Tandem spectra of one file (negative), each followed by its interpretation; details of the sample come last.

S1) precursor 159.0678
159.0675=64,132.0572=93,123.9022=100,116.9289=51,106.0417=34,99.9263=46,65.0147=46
The ion is C8H7N4-. This scan alone may not settle the call. Eluted at 11 s. Energy setting: 77.

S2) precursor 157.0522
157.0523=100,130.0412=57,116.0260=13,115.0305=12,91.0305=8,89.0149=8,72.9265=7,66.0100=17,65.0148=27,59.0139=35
Ion C8H5N4-, likely [M-H]- of C8H6N4; structure open. Estimated probability 0.90. Eluted at 12 s. Energy setting: 77.
Assigned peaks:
- 65.0148: C3HN2- (C5H4N2 lost)
- 91.0305: C5H3N2- (C3H2N2 lost)
- 130.0412: C7H4N3- (HCN lost)
- 157.0523: precursor

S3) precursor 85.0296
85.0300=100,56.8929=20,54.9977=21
Ion formula probably C4H5O2-. This scan alone may not settle the call. Eluted at 12 s. Energy setting: 77.

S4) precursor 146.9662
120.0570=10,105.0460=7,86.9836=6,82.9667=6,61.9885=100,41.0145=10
Unknown. The spectrum may be mixed. Eluted at 12 s. Energy setting: 77.

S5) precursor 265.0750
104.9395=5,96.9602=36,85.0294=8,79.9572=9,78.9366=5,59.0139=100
The ion is C10H17O6S-. This scan alone may not settle the call. Estimated probability 0.92. Eluted at 12 s. Energy setting: 77.
Assigned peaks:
- 59.0139: C2H3O2-
- 85.0294: C4H5O2- (C6H12O4S lost)
- 96.9602: HO4S- (C10H16O2 lost)

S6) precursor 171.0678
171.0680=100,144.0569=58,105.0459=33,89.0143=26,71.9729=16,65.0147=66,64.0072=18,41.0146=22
The ion is C9H7N4-. This scan alone may not settle the call. Estimated probability 0.96. Eluted at 12 s. Energy setting: 77.
Assigned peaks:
- 64.0072: C3N2-•
- 65.0147: C3HN2- (C6H6N2 lost)
- 105.0459: C6H5N2- (C3H2N2 lost)
- 144.0569: C8H6N3- (HCN lost)
- 171.0680: precursor

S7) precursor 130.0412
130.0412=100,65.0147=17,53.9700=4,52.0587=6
Ion C7H4N3-, likely [M-H]- of C7H5N3; structure open. Estimated probability 0.89. Eluted at 12 s. Energy setting: 77.
Assigned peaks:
- 65.0147: C3HN2- (C4H3N lost)
- 130.0412: precursor

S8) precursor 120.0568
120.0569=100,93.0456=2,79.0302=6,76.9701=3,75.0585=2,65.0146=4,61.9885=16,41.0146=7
The ion is C6H6N3-. Eluted at 12 s. Energy setting: 77.

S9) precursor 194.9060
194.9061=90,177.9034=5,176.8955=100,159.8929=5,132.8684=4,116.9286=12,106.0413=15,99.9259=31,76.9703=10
Likely inorganic or metal-containing ion. Estimated probability 0.80. Eluted at 13 s. Energy setting: 77.

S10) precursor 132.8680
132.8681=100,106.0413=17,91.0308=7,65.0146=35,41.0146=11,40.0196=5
No confident match or formula. The spectrum may be mixed. Eluted at 13 s. Energy setting: 77.

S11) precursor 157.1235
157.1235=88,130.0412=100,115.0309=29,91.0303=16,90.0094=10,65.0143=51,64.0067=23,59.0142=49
Ion C9H17O2-, likely [M-H]- of C9H18O2; structure open. The spectrum may be mixed. Eluted at 13 s. Energy setting: 77.

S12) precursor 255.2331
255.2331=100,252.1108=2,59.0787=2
Ion formula probably C16H31O2-. This scan alone may not settle the call. Eluted at 13 s. Energy setting: 77.

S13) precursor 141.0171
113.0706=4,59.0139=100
Probably not a sample metabolite as such: salt cluster ion, C4H6O4Na-. This scan alone may not settle the call. Estimated probability 0.95. Eluted at 14 s. Energy setting: 77.

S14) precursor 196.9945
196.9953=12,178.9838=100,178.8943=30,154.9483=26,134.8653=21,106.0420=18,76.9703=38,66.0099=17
Likely inorganic or metal-containing ion. Estimated probability 0.80. The spectrum may be mixed. Eluted at 14 s. Energy setting: 77.

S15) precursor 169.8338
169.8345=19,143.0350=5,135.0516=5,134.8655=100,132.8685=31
Likely inorganic or metal-containing ion. This scan alone may not settle the call. Estimated probability 0.78. Eluted at 14 s. Energy setting: 77.

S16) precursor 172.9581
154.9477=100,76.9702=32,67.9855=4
The ion is C2H5O5S2-. This scan alone may not settle the call. Estimated probability 0.91. The spectrum may be mixed. Eluted at 14 s. Energy setting: 77.
Assigned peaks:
- 76.9702: CHO2S- (CH4O3S lost)
- 154.9477: C2H3O4S2- (H2O lost)

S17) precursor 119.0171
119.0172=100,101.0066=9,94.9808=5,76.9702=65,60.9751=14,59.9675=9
Ion formula probably C4H7O2S-. Class: Sulfonyls. Estimated probability 0.51. Eluted at 14 s. Energy setting: 77.
Assigned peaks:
- 60.9751: CHOS- (C3H6O lost)
- 76.9702: CHO2S- (C3H6 lost)
- 101.0066: C4H5OS- (H2O lost)
- 119.0172: precursor

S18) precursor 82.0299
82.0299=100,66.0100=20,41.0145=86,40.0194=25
Ion formula probably C4H4NO-. This scan alone may not settle the call. Eluted at 14 s. Energy setting: 77.

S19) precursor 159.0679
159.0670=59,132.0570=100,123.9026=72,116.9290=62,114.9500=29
Ion formula probably C8H7N4-. Much of the strong signal is not assigned to this ion. Eluted at 15 s. Energy setting: 77.

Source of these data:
Sample origin: Escherichia coli
Instrument: Thermo Orbitrap Exploris 240
Strain: clinical isolate
Dose: 4x MIC
Time: 2 h
Material: bacterial cell pellet
Study: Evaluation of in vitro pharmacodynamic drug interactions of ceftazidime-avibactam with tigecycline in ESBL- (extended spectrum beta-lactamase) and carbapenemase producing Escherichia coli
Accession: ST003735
